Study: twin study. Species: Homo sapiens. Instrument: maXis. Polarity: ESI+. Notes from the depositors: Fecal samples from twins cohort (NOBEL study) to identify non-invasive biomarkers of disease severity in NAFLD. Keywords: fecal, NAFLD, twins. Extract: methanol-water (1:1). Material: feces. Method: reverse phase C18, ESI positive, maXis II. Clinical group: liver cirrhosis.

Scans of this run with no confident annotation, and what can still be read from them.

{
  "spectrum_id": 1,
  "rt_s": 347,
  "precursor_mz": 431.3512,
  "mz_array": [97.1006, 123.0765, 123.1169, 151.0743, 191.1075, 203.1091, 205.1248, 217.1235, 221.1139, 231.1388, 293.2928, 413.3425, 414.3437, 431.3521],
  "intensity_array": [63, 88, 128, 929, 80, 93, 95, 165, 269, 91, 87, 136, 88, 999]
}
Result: Ion formula C28H47O3+; adduct and structure open. This scan alone may not settle the call. Confidence 0.94.
Fragment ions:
  97.1006 C7H13+
  123.1169 C9H15+
  151.0743 C9H11O2+
  431.3521 C28H47O3+ precursor

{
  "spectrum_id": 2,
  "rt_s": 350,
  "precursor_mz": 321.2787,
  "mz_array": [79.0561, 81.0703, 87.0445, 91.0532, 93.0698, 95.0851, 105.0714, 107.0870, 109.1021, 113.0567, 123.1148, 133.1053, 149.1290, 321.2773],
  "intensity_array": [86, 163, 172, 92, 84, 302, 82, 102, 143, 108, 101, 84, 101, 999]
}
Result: Ion formula C21H37O2+; adduct and structure open. This scan alone may not settle the call.

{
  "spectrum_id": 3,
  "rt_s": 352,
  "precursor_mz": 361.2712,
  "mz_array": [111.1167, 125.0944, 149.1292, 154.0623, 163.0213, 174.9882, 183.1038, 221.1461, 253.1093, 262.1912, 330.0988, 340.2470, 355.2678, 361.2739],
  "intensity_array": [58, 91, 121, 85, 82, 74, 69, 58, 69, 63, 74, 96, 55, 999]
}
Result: Best ion formula, uncertain: C23H37O3+. This scan alone may not settle the call.

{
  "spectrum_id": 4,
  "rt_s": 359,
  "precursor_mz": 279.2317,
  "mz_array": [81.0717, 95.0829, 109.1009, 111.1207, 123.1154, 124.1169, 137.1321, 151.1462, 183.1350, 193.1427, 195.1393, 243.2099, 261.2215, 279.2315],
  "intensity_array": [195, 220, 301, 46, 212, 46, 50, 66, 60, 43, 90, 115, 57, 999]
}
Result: Ion formula C18H31O2+; adduct and structure open.

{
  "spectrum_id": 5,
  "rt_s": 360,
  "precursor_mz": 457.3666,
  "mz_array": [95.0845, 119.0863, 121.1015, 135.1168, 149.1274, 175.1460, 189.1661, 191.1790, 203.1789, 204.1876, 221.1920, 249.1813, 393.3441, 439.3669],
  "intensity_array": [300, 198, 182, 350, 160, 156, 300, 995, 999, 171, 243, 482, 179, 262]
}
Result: Ion formula C30H49O3+; adduct and structure open.

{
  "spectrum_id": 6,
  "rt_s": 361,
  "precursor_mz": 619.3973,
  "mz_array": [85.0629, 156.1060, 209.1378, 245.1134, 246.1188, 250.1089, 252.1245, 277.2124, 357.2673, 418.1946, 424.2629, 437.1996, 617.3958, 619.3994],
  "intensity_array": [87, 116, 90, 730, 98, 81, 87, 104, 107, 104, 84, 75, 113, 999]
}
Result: Best ion formula, uncertain: C39H55O6+. This scan alone may not settle the call. Some main peaks are unassigned, so the spectrum may be mixed.

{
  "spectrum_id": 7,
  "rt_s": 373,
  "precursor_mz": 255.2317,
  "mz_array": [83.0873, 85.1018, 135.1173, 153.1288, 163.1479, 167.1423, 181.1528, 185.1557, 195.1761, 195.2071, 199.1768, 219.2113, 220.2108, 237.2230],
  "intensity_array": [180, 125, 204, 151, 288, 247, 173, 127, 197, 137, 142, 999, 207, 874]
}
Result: Ion formula C16H31O2+; adduct and structure open.

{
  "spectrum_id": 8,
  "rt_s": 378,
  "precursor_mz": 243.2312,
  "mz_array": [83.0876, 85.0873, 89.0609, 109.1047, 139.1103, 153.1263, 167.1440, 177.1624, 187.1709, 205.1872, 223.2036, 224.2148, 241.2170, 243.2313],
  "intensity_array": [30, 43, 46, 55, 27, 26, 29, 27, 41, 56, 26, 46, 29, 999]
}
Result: Best ion formula, uncertain: C15H31O2+.

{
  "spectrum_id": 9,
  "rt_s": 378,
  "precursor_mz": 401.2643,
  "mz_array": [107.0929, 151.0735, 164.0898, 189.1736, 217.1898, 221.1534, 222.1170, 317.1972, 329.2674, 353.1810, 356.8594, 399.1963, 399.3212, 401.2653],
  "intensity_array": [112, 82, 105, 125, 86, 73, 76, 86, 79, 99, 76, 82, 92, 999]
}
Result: Best ion formula, uncertain: C23H38NaO4+. This scan alone may not settle the call.

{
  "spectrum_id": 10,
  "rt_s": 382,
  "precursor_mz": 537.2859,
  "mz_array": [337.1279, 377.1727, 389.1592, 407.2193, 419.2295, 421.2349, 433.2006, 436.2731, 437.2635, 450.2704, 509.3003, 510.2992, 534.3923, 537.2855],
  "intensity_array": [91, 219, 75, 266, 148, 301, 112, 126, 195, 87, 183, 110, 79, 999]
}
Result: Best ion formula, uncertain: C33H37N4O3+. This scan alone may not settle the call. Confidence 0.73.
Fragment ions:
  337.1279 C18H17N4O3+
  377.1727 C25H21N4+ (loss of C8H16O3)
  389.1592 C22H21N4O3+ (loss of C11H16)
  407.2193 C27H27N4+ (loss of C6H10O3)
  419.2295 C26H31N2O3+ (loss of C7H6N2)
  421.2349 C28H29N4+ (loss of C5H8O3)
  433.2006 C28H25N4O+ (loss of C5H12O2)
  436.2731 C30H34N3+ (loss of C3H3NO3)
  537.2855 C33H37N4O3+ precursor

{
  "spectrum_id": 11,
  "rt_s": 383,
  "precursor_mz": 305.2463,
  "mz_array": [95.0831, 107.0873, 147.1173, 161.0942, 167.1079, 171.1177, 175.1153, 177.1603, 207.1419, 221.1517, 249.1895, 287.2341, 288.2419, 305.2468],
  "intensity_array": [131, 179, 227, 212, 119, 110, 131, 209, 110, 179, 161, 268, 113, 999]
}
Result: Ion formula C20H33O2+; adduct and structure open.

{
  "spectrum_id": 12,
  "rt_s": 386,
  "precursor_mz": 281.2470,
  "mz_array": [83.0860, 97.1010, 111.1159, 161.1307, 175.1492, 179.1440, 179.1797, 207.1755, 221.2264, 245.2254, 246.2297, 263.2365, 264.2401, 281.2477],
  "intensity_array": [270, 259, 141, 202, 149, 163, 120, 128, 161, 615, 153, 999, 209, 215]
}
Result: Ion C18H33O2+, likely [M+H]+ of C18H32O2; structure open. Likely class: Fatty Acyls. Confidence 0.82.
Fragment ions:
  83.0860 C6H11+ (loss of C12H22O2)
  97.1010 C7H13+ (loss of C11H20O2)
  111.1159 C8H15+ (loss of C10H18O2)
  221.2264 C16H29+ (loss of C2H4O2)
  245.2254 C18H29+ (loss of 2 H2O)
  263.2365 C18H31O+ (loss of H2O)
  281.2477 C18H33O2+ precursor

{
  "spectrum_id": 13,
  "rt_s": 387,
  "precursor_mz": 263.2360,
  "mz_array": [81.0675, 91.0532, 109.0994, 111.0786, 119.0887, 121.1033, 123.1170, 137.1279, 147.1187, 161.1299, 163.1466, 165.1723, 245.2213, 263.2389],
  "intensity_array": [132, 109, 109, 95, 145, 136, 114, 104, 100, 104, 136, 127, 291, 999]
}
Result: By mass alone: 123.1170 C9H15+, 91.0532 C7H7+. Commonly read as 91.0532 (benzyl or tropylium), though other structures fit.

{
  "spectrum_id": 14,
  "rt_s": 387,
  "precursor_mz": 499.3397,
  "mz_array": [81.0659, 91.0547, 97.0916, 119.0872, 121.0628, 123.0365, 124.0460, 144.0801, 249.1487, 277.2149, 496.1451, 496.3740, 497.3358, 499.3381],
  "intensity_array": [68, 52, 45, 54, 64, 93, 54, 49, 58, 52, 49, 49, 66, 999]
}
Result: Best ion formula, uncertain: C31H47O5+.

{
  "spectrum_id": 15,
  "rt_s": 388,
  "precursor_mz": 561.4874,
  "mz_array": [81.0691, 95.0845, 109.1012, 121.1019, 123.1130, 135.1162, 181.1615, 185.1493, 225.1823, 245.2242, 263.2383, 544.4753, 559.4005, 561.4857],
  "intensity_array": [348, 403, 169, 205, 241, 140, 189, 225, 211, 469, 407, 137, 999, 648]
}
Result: Best ion formula, uncertain: C36H65O4+.

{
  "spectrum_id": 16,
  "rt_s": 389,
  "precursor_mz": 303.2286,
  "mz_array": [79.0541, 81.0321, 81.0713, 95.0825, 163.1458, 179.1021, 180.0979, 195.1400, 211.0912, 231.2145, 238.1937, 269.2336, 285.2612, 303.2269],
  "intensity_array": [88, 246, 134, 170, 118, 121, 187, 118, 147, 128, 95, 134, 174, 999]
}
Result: Best ion formula, uncertain: C18H32NaO2+. This scan alone may not settle the call.

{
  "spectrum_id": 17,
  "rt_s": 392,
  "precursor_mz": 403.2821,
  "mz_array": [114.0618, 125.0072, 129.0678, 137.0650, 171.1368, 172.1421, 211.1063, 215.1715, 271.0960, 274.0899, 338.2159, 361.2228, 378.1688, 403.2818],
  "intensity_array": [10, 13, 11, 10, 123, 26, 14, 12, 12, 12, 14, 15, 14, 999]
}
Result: Best ion formula, uncertain: C23H40NaO4+. This scan alone may not settle the call. Confidence 0.73.
Fragment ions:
  171.1368 C10H19O2+
  403.2818 C23H40NaO4+ precursor
Possible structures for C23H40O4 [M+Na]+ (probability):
  0.14 [(5E,12Z)-2-hydroxy-4-oxohenicosa-5,12-dienyl] acetate, CCCCCCCCC=CCCCCCC=CC(=O)CC(O)COC(C)=O
  0.86 not listed

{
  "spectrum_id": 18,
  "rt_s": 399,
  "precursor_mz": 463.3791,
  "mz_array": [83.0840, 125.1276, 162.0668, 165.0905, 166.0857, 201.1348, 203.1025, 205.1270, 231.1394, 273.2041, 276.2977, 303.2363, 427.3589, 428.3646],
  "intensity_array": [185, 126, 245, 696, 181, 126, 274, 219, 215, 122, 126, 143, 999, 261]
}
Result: Best ion formula, uncertain: C29H51O4+. This scan alone may not settle the call.

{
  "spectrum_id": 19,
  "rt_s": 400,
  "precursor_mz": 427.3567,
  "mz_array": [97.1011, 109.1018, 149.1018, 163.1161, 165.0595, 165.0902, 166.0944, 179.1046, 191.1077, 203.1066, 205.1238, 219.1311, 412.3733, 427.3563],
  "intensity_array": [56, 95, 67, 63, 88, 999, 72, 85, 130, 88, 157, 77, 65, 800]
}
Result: Ion C29H47O2+, likely [M+H]+ of C29H46O2; structure open. Likely class: Prenol lipids. Confidence 0.83.
Fragment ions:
  97.1011 C7H13+
  165.0902 C10H13O2+
  203.1066 C13H15O2+
  427.3563 C29H47O2+ precursor
Possible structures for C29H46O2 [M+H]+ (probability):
  0.11 CC(C)=CCCC(C)=CCCC(C)CCCC1(C)CCc2c(C)c(O)c(C)c(C)c2O1
  0.11 Cc1c(C)c2c(c(C)c1O)CCC(C)(CCCC(C)CC=CC(C)C=CCC(C)C)O2
  0.05 C=CC(C(C)CCC=C(C)CCCC(C)C)C1(C)CCc2c(C)c(O)c(C)c(C)c2O1
  0.73 not listed

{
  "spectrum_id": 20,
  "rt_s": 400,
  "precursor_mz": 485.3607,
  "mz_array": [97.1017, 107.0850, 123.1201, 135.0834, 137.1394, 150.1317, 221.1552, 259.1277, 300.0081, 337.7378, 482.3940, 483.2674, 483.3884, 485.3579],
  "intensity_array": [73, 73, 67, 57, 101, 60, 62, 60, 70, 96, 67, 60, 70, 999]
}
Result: Best ion formula, uncertain: C29H50NaO4+. This scan alone may not settle the call.

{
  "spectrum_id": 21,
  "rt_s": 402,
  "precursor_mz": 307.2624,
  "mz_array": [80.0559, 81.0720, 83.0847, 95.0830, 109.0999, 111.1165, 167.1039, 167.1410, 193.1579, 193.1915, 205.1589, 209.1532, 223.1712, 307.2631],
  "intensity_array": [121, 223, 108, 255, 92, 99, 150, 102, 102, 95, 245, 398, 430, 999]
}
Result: Ion formula C20H35O2+; adduct and structure open.

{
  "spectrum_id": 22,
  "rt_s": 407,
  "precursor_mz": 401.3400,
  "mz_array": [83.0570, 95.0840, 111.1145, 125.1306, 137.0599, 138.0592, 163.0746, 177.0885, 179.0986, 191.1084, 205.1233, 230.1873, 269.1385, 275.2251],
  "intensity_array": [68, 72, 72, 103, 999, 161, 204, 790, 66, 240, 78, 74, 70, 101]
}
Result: Best ion formula, uncertain: C27H45O2+.

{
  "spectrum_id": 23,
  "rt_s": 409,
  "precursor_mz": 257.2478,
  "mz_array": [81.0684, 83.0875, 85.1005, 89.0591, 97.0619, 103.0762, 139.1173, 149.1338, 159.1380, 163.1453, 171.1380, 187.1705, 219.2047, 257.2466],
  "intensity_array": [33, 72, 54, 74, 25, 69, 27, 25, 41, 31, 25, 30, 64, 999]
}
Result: Best ion formula, uncertain: C16H33O2+.

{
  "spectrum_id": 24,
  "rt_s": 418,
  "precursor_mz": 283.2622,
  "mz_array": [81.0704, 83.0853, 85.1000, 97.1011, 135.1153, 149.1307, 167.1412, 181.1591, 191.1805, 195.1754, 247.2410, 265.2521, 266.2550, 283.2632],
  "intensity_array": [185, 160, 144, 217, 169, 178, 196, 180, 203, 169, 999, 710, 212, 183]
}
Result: Ion formula C18H35O2+; adduct and structure open. This scan alone may not settle the call. Confidence 0.98.
Fragment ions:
  81.0704 C6H9+
  83.0853 C6H11+
  85.1000 C6H13+ (loss of C12H22O2)
  97.1011 C7H13+ (loss of C11H22O2)
  135.1153 C10H15+ (loss of C8H20O2)
  247.2410 C18H31+ (loss of 2 H2O)
  265.2521 C18H33O+ (loss of H2O)
  283.2632 C18H35O2+ precursor

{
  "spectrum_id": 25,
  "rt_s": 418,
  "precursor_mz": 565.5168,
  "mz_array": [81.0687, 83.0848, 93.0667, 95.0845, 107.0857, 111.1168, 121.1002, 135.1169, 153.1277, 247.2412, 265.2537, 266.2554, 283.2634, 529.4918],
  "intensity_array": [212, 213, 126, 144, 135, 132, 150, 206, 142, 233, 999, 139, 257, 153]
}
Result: Ion formula C36H69O4+; adduct and structure open. This scan alone may not settle the call.

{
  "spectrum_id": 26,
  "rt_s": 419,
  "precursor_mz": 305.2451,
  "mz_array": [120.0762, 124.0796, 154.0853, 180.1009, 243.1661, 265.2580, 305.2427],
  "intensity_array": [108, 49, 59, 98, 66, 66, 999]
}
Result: Best ion formula, uncertain: C18H34NaO2+. Another ion of the same compound would help confirm this.

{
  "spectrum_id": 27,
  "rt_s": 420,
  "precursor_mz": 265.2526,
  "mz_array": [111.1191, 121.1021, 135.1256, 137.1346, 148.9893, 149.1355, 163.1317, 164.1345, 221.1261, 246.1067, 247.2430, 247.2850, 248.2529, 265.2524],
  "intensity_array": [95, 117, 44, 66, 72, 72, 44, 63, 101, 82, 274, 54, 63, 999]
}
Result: Best ion formula, uncertain: C18H33O+.

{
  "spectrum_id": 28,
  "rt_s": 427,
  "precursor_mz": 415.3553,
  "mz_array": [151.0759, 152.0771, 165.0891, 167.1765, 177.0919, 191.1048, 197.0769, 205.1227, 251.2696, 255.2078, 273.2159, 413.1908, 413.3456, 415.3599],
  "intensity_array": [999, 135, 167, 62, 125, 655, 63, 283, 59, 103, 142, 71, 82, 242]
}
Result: Best ion formula, uncertain: C28H47O2+. This scan alone may not settle the call.

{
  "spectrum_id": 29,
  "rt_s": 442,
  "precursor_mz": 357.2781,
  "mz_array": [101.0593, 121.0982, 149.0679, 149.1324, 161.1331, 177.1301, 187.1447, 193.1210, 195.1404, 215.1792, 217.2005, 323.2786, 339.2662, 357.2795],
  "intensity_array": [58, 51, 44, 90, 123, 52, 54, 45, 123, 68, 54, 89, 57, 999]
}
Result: Mass differences fit H2O to 339.2662. By mass alone: 149.1324 C11H17+, 101.0593 C5H9O2+.
